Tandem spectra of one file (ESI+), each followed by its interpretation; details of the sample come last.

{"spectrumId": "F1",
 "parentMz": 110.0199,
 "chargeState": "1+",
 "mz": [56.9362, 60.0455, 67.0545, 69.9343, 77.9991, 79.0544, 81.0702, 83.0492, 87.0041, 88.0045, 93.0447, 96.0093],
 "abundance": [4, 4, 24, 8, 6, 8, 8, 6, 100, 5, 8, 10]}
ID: Reads as magnesium adduct ion (MgC2H4N3O+). A better scan would help confirm this. tR 181 s.

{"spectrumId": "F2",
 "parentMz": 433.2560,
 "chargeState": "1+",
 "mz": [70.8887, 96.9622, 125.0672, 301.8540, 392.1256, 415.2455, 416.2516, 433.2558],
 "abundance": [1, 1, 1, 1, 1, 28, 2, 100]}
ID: Tentative composition C23H38NaO6+. tR 186 s.
Fragment ions: 415.2455 = C23H36NaO5+ loss of H2O | 433.2558 = C23H38NaO6+ precursor

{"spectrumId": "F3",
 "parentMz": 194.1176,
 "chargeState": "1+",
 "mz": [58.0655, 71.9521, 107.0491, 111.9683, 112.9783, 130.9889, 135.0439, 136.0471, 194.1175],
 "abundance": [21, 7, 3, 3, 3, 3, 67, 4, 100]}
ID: C11H16NO2+; most likely C11H16NO2 as [M]+. No structure assigned. tR 188 s.
Ranked candidates for C11H16NO2 [M]+: (4-carboxyphenyl)methyl-trimethylazanium, C[N+](C)(C)Cc1ccc(C(=O)O)cc1: 0.48 | (3-carboxyphenyl)methyl-trimethylazanium, C[N+](C)(C)Cc1cccc(C(=O)O)c1: 0.03 | not listed: 0.49
Fragment ions: 58.0655 = C3H8N+ | 107.0491 = C7H7O+ loss of C4H9NO | 135.0439 = C8H7O2+ loss of C3H9N | 194.1175 = C11H16NO2+ precursor

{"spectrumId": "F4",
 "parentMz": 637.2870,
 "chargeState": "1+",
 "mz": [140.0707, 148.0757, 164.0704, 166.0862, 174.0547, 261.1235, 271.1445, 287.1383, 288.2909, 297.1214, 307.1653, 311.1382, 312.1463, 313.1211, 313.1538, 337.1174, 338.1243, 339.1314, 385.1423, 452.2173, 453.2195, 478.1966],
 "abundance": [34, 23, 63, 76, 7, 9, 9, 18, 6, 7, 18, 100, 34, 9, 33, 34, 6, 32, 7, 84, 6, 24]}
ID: Tentative composition C33H41N4O9+. A better scan would help confirm this. tR 188 s.
Fragment ions: 140.0707 = C7H10NO2+ | 148.0757 = C9H10NO+ | 164.0704 = C9H10NO2+ | 166.0862 = C9H12NO2+ | 174.0547 = C10H8NO2+ | 261.1235 = C14H17N2O3+ | 271.1445 = C16H19N2O2+ | 287.1383 = C16H19N2O3+ | 307.1653 = C16H23N2O4+ | 311.1382 = C18H19N2O3+ | 312.1463 = C18H20N2O3+• | 313.1538 = C18H21N2O3+ | 337.1174 = C19H17N2O4+ | 338.1243 = C16H20NO7+ | 339.1314 = C16H21NO7+• | 452.2173 = C25H30N3O5+ | 478.1966 = C26H28N3O6+

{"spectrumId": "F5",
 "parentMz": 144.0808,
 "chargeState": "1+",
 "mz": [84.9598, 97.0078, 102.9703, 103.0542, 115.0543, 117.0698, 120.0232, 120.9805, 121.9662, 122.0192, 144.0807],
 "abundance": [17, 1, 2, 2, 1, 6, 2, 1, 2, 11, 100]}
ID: The ion is C10H10N+. This ion alone may not settle the call. tR 190 s.

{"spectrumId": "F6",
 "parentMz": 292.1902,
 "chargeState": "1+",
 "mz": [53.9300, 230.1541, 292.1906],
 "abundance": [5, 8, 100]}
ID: C17H26NO3+; most likely C17H25NO3 as [M+H]+. No structure assigned. A better scan would help confirm this. tR 195 s.
Fragment ions: 230.1541 = C15H20NO+ loss of C2H6O2 | 292.1906 = C17H26NO3+ precursor

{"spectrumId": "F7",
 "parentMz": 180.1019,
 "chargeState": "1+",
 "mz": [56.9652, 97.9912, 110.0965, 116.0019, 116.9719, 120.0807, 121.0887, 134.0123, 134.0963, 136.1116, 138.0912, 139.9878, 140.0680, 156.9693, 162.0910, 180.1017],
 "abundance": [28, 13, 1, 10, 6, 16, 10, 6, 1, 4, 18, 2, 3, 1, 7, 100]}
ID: The ion is C10H14NO2+. tR 195 s.

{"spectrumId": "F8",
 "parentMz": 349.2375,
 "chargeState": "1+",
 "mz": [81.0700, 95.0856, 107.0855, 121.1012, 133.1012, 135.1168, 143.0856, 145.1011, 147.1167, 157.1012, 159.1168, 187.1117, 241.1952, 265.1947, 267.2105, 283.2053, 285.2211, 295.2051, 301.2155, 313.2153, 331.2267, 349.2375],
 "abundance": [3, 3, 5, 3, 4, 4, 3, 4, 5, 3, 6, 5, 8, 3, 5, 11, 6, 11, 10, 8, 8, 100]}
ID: [M+H]+ of C21H32O4; best candidate, uncertain: Alfadolone, CC12CC(=O)C3C(CCC4CC(O)CCC43C)C1CCC2C(=O)CO. Class: Steroids and steroid derivatives. tR 197 s.
Ranked candidates for C21H32O4 [M+H]+: Alfadolone, CC12CC(=O)C3C(CCC4CC(O)CCC43C)C1CCC2C(=O)CO: 0.61 | CC(=O)C1(O)CCC2C3CCC4CC(O)CCC4(C)C3C(=O)CC21C: 0.07 | CC12CCCCC1CCC1C2C2CC3(C(O)O2)C(C(=O)CO)CCC13: 0.05 | CC12CCC(O)CC1CCC1C2C(=O)CC2(C)C1CCC(=O)C2(C)O: 0.04 | not listed: 0.23
Fragment ions: 81.0700 = C6H9+ | 95.0856 = C7H11+ | 107.0855 = C8H11+ | 121.1012 = C9H13+ | 133.1012 = C10H13+ | 135.1168 = C10H15+ | 143.0856 = C11H11+ | 145.1011 = C11H13+ | 147.1167 = C11H15+ | 157.1012 = C12H13+ | 159.1168 = C12H15+ | 187.1117 = C13H15O+ | 241.1952 = C18H25+ | 265.1947 = C20H25+ loss of CH8O4 | 267.2105 = C20H27+ loss of CH6O4 | 283.2053 = C20H27O+ loss of CH6O3 | 285.2211 = C20H29O+ loss of CH2O2 + H2O | 295.2051 = C21H27O+ loss of 3 H2O | 301.2155 = C20H29O2+ loss of CH4O2 | 313.2153 = C21H29O2+ loss of 2 H2O | 331.2267 = C21H31O3+ loss of H2O | 349.2375 = C21H33O4+ precursor

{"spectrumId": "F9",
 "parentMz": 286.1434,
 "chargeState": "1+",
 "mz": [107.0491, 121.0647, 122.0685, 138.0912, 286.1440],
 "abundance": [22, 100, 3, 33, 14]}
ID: [M+H]+ of C17H19NO3, probably 3-(4-hydroxyphenyl)-N-[2-(4-hydroxyphenyl)ethyl]propanamide, O=C(CCc1ccc(O)cc1)NCCc1ccc(O)cc1. tR 198 s.
Ranked candidates for C17H19NO3 [M+H]+: 3-(4-hydroxyphenyl)-N-[2-(4-hydroxyphenyl)ethyl]propanamide, O=C(CCc1ccc(O)cc1)NCCc1ccc(O)cc1: 0.72 | not listed: 0.28
Fragment ions: 107.0491 = C7H7O+ hydroxybenzyl | 121.0647 = C8H9O+ (piece *CCc1ccc(O)cc1) | 138.0912 = C8H12NO+ (piece *NCCc1ccc(O)cc1) | 286.1440 = C17H20NO3+ precursor

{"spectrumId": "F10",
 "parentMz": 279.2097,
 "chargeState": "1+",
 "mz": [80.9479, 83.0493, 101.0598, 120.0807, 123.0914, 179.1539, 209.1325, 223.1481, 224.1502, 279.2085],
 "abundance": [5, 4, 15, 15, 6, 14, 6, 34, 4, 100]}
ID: Neutral losses: C4H8 to 223.1481. No confident formula. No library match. tR 199 s.

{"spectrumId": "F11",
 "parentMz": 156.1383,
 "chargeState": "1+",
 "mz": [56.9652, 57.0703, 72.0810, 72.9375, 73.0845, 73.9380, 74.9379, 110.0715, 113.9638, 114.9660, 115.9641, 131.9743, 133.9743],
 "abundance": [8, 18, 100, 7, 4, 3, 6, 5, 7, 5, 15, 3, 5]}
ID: C9H18NO+; most likely C9H17NO as [M+H]+. No structure assigned. tR 200 s.
Fragment ions: 57.0703 = C4H9+ loss of C5H9NO | 72.0810 = C4H10N+ loss of C5H8O

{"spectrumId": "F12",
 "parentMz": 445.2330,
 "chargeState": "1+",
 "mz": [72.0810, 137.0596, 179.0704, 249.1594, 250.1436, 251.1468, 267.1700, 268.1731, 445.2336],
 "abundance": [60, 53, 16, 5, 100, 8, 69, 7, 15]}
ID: [M+H]+ of C24H32N2O6; best candidate, uncertain: JBIR-94, COc1cc(CCC(=O)NCCCCNC(=O)CCc2ccc(O)c(OC)c2)ccc1O. tR 202 s.
Ranked candidates for C24H32N2O6 [M+H]+: JBIR-94, COc1cc(CCC(=O)NCCCCNC(=O)CCc2ccc(O)c(OC)c2)ccc1O: 0.70 | not listed: 0.30
Fragment ions: 72.0810 = C4H10N+ | 137.0596 = C8H9O2+ | 179.0704 = C10H11O3+ | 249.1594 = C14H21N2O2+ | 250.1436 = C14H20NO3+ | 267.1700 = C14H23N2O3+ | 445.2336 = C24H33N2O6+ precursor

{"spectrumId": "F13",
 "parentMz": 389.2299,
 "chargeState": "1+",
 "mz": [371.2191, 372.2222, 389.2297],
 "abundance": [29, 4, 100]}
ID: [M+Na]+ of C21H34O5; best candidate, uncertain: Arbaprostil, CCCCCC(C)(O)C=CC1C(O)CC(=O)C1CC=CCCCC(=O)O. tR 204 s.
Ranked candidates for C21H34O5 [M+Na]+: Arbaprostil, CCCCCC(C)(O)C=CC1C(O)CC(=O)C1CC=CCCCC(=O)O: 0.65 | Prostaglandin E2 methyl ester, CCCCCC(O)C=CC1C(O)CC(=O)C1CC=CCCCC(=O)OC: 0.04 | CCCCCC(O)C=CC1C(CCCCCCC(=O)O)=C(C=O)CC1O: 0.03 | not listed: 0.28
Fragment ions: 371.2191 = C21H32NaO4+ loss of H2O | 389.2297 = C21H34NaO5+ precursor

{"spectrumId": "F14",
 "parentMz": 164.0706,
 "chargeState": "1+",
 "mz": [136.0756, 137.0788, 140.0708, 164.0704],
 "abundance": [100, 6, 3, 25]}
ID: The ion is C9H10NO2+. A better scan would help confirm this. tR 205 s.
Fragment ions: 136.0756 = C8H10NO+ loss of CO | 164.0704 = C9H10NO2+ precursor

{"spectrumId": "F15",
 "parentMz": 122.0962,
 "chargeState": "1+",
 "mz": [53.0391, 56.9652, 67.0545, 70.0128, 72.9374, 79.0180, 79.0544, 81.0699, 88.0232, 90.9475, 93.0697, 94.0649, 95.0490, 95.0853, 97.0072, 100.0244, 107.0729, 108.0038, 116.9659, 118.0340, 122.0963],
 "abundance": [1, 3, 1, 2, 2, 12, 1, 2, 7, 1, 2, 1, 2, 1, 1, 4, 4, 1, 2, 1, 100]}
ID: C8H12N+; most likely C8H11N as [M+H]+. No structure assigned. tR 205 s.

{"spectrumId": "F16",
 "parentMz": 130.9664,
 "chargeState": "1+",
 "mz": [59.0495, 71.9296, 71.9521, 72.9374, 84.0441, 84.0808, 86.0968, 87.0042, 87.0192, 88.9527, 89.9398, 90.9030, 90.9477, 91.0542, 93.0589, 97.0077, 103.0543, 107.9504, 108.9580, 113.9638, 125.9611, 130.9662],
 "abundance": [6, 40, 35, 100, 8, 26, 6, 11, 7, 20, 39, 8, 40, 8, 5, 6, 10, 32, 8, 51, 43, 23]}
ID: Reads as inorganic or metal-containing ion. tR 208 s.

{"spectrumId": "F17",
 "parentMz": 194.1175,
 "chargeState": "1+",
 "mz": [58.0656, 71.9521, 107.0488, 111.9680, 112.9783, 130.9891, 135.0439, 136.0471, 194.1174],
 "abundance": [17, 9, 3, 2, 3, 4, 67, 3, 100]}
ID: C11H16NO2+; most likely C11H16NO2 as [M]+. No structure assigned. tR 209 s.
Ranked candidates for C11H16NO2 [M]+: (4-carboxyphenyl)methyl-trimethylazanium, C[N+](C)(C)Cc1ccc(C(=O)O)cc1: 0.48 | (3-carboxyphenyl)methyl-trimethylazanium, C[N+](C)(C)Cc1cccc(C(=O)O)c1: 0.03 | not listed: 0.49
Fragment ions: 58.0656 = C3H8N+ | 107.0488 = C7H7O+ loss of C4H9NO | 135.0439 = C8H7O2+ loss of C3H9N | 194.1174 = C11H16NO2+ precursor

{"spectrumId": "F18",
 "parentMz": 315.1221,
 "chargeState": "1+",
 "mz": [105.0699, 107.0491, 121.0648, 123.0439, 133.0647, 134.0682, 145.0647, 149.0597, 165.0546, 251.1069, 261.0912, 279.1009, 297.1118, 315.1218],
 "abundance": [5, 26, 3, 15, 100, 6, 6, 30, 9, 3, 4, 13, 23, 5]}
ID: [M+H]+ of C18H18O5; a weak lead is 6-Hydroxyenterolactone, O=C1OCC(Cc2cccc(O)c2)C1Cc1cc(O)ccc1O or something close to it. tR 215 s.
Ranked candidates for C18H18O5 [M+H]+: 5-Hydroxyenterolactone, O=C1OCC(Cc2cccc(O)c2)C1Cc1cc(O)cc(O)c1: 0.26 | 4'-Hydroxyenterolactone, O=C1OCC(Cc2ccc(O)c(O)c2)C1Cc1cccc(O)c1: 0.10 | 4-Hydroxyenterolactone, O=C1OCC(Cc2cccc(O)c2)C1Cc1ccc(O)c(O)c1: 0.08 | 6'-Hydroxyenterolactone, O=C1OCC(Cc2cc(O)ccc2O)C1Cc1cccc(O)c1: 0.04 | 6-Hydroxyenterolactone, O=C1OCC(Cc2cccc(O)c2)C1Cc1cc(O)ccc1O: 0.04 | not listed: 0.48
Fragment ions: 105.0699 = C8H9+ | 107.0491 = C7H7O+ | 123.0439 = C7H7O2+ | 133.0647 = C9H9O+ | 145.0647 = C10H9O+ | 149.0597 = C9H9O2+ | 165.0546 = C9H9O3+ | 279.1009 = C18H15O3+ loss of 2 H2O | 297.1118 = C18H17O4+ loss of H2O | 315.1218 = C18H19O5+ precursor

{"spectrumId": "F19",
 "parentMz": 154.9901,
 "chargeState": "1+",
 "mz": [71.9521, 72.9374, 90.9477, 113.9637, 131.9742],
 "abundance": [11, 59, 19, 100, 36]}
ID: Reads as inorganic or metal-containing ion. tR 216 s.

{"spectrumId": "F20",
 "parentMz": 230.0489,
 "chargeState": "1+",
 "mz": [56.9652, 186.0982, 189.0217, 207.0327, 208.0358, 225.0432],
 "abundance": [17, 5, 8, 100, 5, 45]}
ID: Reads as siloxane background ion. tR 219 s.

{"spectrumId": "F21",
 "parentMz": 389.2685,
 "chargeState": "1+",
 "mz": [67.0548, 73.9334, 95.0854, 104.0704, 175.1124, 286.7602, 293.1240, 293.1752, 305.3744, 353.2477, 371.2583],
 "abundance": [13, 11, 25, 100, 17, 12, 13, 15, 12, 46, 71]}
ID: The ion is C24H37O4+. A better scan would help confirm this. tR 220 s.
Ranked candidates for C24H36O4 [M+H]+: CC12CCC3C(CCC4(C)C(C5=CC(=O)OC5)CCC34O)C1(C)CCC(O)C2: 0.08 | CC12CCC(O)CC1CCC1C2CC(O)C2(C)C(C3=CC(=O)CC3)CCC12O: 0.06 | CC12CCC(O)CC1(O)CCC1C2CCC2(C)C(C3=CC(=O)CC3)CCC12O: 0.03 | not listed: 0.83
Fragment ions: 67.0548 = C5H7+ | 95.0854 = C7H11+ | 175.1124 = C12H15O+ | 293.1752 = C17H25O4+ loss of C7H12 | 353.2477 = C24H33O2+ loss of 2 H2O | 371.2583 = C24H35O3+ loss of H2O

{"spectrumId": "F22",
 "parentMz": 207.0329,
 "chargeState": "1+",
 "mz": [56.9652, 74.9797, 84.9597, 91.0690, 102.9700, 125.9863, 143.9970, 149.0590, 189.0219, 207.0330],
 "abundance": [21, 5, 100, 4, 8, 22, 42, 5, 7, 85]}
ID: Reads as inorganic or metal-containing ion. tR 220 s.

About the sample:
Source: Rattus norvegicus
Acquired on: Q Exactive
Material: cecum
Setting: site MI
Extract: 50% MeOH
Method: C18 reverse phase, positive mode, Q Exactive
Data set: CMI - SEED - Cecum Metabolomics
Keywords: rat, cecum, SEED, CMI
MassIVE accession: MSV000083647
